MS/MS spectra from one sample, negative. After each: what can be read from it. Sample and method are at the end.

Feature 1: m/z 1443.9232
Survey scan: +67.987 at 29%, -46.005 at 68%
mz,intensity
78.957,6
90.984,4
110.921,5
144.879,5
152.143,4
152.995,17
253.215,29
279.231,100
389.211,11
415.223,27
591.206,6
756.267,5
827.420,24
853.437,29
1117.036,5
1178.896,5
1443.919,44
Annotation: Best ion formula, uncertain: C79H138NaO17P2-. Likely class: Glycerophospholipids. This ion alone may not settle the call. Retention time: 917 s. Energy setting: 25.
Fragment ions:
- 1443.919 C79H138NaO17P2- precursor
- 279.231 C18H31O2-
- 253.215 C16H29O2-

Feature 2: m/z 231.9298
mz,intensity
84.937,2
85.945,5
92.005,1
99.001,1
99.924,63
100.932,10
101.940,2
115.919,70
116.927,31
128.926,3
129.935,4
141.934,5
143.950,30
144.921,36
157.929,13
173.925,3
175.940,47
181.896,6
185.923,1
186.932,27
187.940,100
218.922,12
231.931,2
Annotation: Likely inorganic or metal-containing ion. Retention time: 918 s. Energy setting: 25.

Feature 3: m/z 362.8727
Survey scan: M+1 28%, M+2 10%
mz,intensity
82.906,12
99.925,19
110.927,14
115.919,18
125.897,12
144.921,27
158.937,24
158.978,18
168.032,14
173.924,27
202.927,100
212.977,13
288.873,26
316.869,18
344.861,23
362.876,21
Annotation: Likely inorganic or metal-containing ion. Retention time: 919 s. Energy setting: 25.

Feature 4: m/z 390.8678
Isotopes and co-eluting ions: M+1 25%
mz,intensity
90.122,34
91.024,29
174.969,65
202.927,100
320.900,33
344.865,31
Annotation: Likely inorganic or metal-containing ion. Retention time: 925 s. Energy setting: 25.

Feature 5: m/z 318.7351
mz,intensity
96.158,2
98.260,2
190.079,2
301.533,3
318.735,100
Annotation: Likely inorganic or metal-containing ion. This scan alone may not settle the call. Retention time: 926 s. Energy setting: 25.

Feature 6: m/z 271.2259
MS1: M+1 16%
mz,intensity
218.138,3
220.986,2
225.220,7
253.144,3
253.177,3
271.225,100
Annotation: Ion formula C16H31O3-; adduct and structure open. Retention time: 927 s. Energy setting: 25.

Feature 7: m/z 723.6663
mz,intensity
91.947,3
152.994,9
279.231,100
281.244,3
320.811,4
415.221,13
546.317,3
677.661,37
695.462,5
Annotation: Ion formula C45H88NO5-; adduct and structure open. Likely class: Sphingolipids. The selected precursor is its M+1 isotope peak. The spectrum may be mixed. Retention time: 931 s. Energy setting: 25.

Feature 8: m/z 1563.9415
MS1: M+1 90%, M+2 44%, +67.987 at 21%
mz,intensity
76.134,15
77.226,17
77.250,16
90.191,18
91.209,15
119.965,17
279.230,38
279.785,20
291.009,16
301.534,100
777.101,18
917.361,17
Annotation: Best ion formula, uncertain: C86H142NaO19P2-. This ion alone may not settle the call. Some main peaks are unassigned, so the spectrum may be mixed. Retention time: 933 s. Energy setting: 25.

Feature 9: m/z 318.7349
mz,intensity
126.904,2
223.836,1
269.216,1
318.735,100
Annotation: Likely inorganic or metal-containing ion. This scan alone may not settle the call. Retention time: 934 s. Energy setting: 25.

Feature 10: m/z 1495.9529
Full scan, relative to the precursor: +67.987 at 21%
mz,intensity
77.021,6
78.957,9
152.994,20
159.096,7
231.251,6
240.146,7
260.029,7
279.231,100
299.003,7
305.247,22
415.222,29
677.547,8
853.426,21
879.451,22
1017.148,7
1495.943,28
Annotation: C85H141O17P2-; most likely C85H142O17P2 as [M-H]-. No structure assigned. Likely class: Glycerophospholipids. This scan alone may not settle the call. Retention time: 935 s. Energy setting: 25.
Fragment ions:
- 1495.943 C85H141O17P2- precursor
- 415.222 C21H36O6P-
- 305.247 C20H33O2-
- 279.231 C18H31O2-
- 152.994 C3H6O5P-

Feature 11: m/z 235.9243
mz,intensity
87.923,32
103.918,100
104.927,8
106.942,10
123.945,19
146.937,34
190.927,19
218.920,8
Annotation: Likely inorganic or metal-containing ion. Retention time: 935 s. Energy setting: 25.

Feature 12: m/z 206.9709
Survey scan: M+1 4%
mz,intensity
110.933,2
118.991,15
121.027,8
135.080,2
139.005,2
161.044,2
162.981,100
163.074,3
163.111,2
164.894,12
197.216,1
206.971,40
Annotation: Likely inorganic or metal-containing ion. This scan alone may not settle the call. Retention time: 935 s. Energy setting: 25.

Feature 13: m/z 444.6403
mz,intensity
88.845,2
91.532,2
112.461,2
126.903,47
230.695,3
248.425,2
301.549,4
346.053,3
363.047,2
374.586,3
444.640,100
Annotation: Likely inorganic or metal-containing ion. This scan alone may not settle the call. Retention time: 936 s. Energy setting: 25.

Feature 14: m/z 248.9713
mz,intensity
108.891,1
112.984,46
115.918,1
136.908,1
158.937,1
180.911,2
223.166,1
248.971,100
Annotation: Likely inorganic or metal-containing ion. Retention time: 937 s. Energy setting: 25.

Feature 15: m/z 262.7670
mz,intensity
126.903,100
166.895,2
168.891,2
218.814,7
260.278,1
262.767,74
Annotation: Likely inorganic or metal-containing ion. Retention time: 937 s. Energy setting: 25.

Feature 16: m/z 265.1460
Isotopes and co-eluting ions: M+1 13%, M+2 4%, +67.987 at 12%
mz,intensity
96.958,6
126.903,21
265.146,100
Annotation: Best ion formula, uncertain: C12H25O4S-. Retention time: 938 s. Energy setting: 25.

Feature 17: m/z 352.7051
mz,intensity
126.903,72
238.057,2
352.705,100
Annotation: Likely inorganic or metal-containing ion. This scan alone may not settle the call. Retention time: 938 s. Energy setting: 25.

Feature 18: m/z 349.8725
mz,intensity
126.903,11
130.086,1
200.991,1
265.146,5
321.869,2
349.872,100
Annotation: Likely inorganic or metal-containing ion. This scan alone may not settle the call. Retention time: 938 s. Energy setting: 25.

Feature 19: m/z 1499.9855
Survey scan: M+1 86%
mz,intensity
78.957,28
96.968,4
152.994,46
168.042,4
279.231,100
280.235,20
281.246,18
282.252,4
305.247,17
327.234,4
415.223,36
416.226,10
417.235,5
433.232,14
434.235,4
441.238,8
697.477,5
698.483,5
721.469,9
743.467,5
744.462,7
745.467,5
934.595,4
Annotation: Best ion formula, uncertain: C85H145O17P2-. This scan alone may not settle the call. Retention time: 939 s. Energy setting: 25.
Fragment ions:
- 441.238 C23H38O6P-
- 433.232 C21H38O7P-
- 415.223 C21H36O6P-
- 305.247 C20H33O2-
- 281.246 C18H33O2-
- 279.231 C18H31O2-
- 152.994 C3H6O5P-

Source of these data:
Acquired on: Thermo Q Exactive Plus Orbitrap
Study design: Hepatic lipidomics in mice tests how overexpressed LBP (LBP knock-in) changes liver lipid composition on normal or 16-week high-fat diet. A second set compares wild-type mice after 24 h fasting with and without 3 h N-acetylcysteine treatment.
Sample: run type: pooled QC; method: negative mode, reversed phase C18; chromatography: Reversed phase; ACQUITY UPLC CSH C18 (100 x 2.1mm,1.7um); material: Liver
Data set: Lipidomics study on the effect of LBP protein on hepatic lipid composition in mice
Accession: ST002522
